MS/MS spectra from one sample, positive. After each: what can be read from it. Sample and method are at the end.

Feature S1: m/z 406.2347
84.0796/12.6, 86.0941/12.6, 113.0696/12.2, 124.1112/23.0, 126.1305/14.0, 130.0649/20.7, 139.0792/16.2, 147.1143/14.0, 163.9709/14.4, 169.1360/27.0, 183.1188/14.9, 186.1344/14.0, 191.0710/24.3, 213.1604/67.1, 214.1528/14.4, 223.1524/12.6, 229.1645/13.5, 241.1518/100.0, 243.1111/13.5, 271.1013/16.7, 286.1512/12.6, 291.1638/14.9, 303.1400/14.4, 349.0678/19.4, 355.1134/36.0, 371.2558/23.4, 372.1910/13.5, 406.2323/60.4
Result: Ion formula probably C21H32N3O5+. This scan alone may not settle the call. Elutes at 3.6 min.

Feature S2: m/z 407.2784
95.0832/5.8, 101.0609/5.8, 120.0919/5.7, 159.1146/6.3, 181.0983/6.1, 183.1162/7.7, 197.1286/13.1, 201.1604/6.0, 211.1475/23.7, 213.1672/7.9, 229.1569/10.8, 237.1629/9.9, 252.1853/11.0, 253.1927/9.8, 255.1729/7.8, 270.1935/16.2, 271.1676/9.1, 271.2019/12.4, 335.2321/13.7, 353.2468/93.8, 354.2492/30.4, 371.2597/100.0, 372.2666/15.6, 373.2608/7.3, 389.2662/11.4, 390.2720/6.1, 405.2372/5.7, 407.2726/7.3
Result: Likely formula C24H38O5 ([M+H]+, ion C24H39O5+). Elutes at 3.7 min.

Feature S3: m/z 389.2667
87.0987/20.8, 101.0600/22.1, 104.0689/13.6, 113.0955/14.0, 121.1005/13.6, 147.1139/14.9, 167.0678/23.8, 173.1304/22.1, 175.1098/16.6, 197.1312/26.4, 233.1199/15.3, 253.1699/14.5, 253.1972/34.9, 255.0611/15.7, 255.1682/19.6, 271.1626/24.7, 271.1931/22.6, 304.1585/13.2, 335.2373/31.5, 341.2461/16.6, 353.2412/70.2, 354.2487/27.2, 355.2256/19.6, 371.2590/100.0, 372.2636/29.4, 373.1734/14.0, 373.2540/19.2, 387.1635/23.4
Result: Ion formula probably C24H37O4+. Elutes at 3.7 min.

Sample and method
Organism or sample type: Mus musculus
Instrument: maXis
Health: autism spectrum disorder model
Dataset: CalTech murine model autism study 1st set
